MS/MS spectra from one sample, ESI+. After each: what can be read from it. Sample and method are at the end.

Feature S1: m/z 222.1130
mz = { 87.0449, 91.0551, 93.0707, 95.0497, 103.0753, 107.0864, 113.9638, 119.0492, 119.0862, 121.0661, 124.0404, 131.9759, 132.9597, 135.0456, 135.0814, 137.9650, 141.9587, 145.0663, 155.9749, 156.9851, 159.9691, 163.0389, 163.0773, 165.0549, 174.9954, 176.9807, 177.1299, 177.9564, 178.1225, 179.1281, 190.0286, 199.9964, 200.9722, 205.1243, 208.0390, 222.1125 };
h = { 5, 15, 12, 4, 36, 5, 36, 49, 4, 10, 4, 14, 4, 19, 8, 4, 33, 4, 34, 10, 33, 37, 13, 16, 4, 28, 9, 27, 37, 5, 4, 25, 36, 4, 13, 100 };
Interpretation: Best ion formula, uncertain: C12H16NO3+. Elutes at 135 s.

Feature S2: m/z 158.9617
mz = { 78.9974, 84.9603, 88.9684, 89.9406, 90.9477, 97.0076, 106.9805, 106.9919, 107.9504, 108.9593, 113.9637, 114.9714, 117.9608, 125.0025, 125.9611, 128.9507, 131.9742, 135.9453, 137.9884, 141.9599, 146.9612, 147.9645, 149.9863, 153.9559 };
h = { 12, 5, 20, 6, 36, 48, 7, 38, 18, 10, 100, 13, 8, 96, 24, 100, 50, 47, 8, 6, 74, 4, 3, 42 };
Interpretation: Likely inorganic or metal-containing ion. (p = 0.80). Elutes at 135 s.

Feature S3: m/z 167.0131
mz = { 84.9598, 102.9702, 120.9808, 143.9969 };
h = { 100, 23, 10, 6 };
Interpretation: Likely inorganic or metal-containing ion. (p = 0.80). Elutes at 136 s.

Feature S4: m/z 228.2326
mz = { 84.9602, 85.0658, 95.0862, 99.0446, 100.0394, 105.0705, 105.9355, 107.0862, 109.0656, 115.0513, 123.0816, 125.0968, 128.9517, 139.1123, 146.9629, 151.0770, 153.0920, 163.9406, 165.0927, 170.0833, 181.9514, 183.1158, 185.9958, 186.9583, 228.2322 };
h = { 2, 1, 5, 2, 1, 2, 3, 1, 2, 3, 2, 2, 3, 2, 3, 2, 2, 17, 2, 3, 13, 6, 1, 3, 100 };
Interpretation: Best ion formula, uncertain: C14H30NO+. This scan alone may not settle the call. Elutes at 136 s.

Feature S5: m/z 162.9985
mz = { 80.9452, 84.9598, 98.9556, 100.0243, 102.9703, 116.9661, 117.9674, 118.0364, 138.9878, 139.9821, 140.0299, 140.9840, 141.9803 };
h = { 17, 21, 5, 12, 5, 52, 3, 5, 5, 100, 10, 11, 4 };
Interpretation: Likely inorganic or metal-containing ion. (p = 0.80). Elutes at 137 s.

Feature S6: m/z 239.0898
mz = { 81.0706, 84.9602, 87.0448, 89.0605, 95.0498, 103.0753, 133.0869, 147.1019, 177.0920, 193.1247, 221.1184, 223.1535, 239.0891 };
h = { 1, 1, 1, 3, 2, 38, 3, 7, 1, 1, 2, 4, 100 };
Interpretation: [M+Na]+ of C10H16O5; best candidate, uncertain: Lactone G (AA-DEG), O=C1CCCCC(=O)OCCOCCO1. This ion alone may not settle the call. (p = 0.58). Elutes at 137 s.
Peaks: 239.0891 C10H16NaO5+ precursor; 147.1019 C7H15O3+ (C3HNaO2 lost); 133.0869 C6H13O3+ (C4H3NaO2 lost); 103.0753 C5H11O2+ (C5H5NaO3 lost); 95.0498 C6H7O+ (C4H9NaO4 lost); 89.0605 C4H9O2+ (C6H7NaO3 lost)

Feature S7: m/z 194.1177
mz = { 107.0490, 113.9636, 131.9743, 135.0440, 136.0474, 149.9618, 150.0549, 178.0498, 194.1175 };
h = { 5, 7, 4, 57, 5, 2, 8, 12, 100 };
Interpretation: Ion C11H16NO2+, likely [M+H]+ of C11H15NO2; structure open. (p = 0.73). Elutes at 139 s.
Peaks: 194.1175 C11H16NO2+ precursor; 150.0549 C8H8NO2+ (C3H8 lost); 135.0440 C8H7O2+ (C3H9N lost); 107.0490 C7H7O+ (C4H9NO lost)

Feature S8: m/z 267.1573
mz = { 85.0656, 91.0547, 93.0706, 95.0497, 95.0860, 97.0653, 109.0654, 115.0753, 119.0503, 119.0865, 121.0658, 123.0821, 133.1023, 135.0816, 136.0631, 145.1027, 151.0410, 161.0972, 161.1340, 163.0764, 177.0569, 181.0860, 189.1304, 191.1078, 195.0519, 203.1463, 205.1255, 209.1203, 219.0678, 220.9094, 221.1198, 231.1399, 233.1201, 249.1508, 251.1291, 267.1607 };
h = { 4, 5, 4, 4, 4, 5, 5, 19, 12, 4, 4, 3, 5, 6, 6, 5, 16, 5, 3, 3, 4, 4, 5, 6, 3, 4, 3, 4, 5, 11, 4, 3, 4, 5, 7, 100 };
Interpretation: Best ion formula, uncertain: C15H23O4+. This scan alone may not settle the call. Elutes at 140 s.

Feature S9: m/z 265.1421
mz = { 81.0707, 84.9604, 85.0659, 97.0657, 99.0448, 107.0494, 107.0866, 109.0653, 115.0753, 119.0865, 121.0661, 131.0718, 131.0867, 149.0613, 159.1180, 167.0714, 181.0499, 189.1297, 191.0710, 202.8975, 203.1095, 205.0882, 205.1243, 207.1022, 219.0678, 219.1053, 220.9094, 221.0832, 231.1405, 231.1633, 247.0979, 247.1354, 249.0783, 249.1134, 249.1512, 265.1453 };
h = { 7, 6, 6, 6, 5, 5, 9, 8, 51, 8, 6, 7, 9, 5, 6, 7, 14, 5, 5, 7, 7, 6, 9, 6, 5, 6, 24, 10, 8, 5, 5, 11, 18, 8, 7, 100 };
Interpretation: Best ion formula, uncertain: C15H21O4+. Elutes at 142 s.

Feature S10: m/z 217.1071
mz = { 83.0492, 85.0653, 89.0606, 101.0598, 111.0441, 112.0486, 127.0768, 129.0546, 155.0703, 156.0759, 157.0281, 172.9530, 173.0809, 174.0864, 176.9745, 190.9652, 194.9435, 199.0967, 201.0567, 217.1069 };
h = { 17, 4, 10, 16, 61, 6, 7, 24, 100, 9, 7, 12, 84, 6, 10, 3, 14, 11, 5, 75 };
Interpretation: [M+H]+ of C10H16O5; best candidate, uncertain: Lactone G (AA-DEG), O=C1CCCCC(=O)OCCOCCO1. (p = 0.62). Elutes at 143 s.
Structure candidates for C10H16O5 [M+H]+, most likely first: 0.62 Lactone G (AA-DEG), O=C1CCCCC(=O)OCCOCCO1; 0.38 none of these
Peaks: 217.1069 C10H17O5+ precursor; 199.0967 C10H15O4+ (H2O lost); 173.0809 C8H13O4+ (C2H4O lost); 155.0703 C8H11O3+ (C2H6O2 lost); 129.0546 C6H9O3+ (C4H8O2 lost); 111.0441 C6H7O2+ (C4H10O3 lost); 101.0598 C5H9O2+ (C5H8O3 lost); 89.0606 C4H9O2+ (C6H8O3 lost); 85.0653 C5H9O+ (C5H8O4 lost); 83.0492 C5H7O+ (C5H10O4 lost)

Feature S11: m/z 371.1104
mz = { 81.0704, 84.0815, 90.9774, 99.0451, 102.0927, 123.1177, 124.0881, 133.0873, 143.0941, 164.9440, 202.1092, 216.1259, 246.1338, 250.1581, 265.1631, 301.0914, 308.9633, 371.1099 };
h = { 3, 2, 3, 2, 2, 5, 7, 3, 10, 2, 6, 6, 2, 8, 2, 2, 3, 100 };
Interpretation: Fragments with one fitting formula: 123.1177 C9H15+, 99.0451 C5H7O2+, 84.0815 C5H10N+, 81.0704 C6H9+. Possible markers: 84.0815 (lysine or pipecolate immonium). Elutes at 144 s.

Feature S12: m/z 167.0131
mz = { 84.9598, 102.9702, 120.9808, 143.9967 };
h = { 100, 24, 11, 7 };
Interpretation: Likely inorganic or metal-containing ion. (p = 0.80). Elutes at 144 s.

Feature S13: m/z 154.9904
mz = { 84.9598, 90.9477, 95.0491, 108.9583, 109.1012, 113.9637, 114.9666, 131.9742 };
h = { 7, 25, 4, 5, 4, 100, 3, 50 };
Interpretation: Probably not a sample metabolite as such: iron adduct ion, FeC4H7N2O+. (p = 0.92). Elutes at 145 s.

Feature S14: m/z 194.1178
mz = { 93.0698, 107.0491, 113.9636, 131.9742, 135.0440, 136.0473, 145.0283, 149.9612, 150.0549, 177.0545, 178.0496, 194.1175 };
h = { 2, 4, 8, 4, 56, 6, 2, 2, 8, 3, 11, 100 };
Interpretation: Ion C11H16NO2+, likely [M+H]+ of C11H15NO2; structure open. (p = 0.73). Elutes at 145 s.
Peaks: 194.1175 C11H16NO2+ precursor; 150.0549 C8H8NO2+ (C3H8 lost); 135.0440 C8H7O2+ (C3H9N lost); 107.0491 C7H7O+ (C4H9NO lost)

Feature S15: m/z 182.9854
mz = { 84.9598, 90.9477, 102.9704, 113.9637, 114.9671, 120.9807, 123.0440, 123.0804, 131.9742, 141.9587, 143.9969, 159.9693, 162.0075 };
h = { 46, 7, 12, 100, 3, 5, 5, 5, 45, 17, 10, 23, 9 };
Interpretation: Likely inorganic or metal-containing ion. (p = 0.80). Elutes at 146 s.

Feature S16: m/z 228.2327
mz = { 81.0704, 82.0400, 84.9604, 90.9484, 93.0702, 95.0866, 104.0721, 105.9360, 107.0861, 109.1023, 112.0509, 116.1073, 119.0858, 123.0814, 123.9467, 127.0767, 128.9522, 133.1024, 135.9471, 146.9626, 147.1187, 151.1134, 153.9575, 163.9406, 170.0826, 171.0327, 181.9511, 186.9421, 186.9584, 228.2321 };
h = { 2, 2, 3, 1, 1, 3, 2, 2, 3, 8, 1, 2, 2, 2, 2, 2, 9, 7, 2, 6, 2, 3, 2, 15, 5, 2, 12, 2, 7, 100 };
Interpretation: Likely inorganic or metal-containing ion. This scan alone may not settle the call. (p = 0.78). Elutes at 146 s.

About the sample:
Organism or sample type: Zea mays with Bacillus subtilis
Acquired on: Q-Exactive
Preparation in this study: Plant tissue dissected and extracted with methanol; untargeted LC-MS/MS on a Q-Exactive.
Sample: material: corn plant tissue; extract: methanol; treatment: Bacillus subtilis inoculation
Dataset: Corn-Bacillus Interaction V
Keywords: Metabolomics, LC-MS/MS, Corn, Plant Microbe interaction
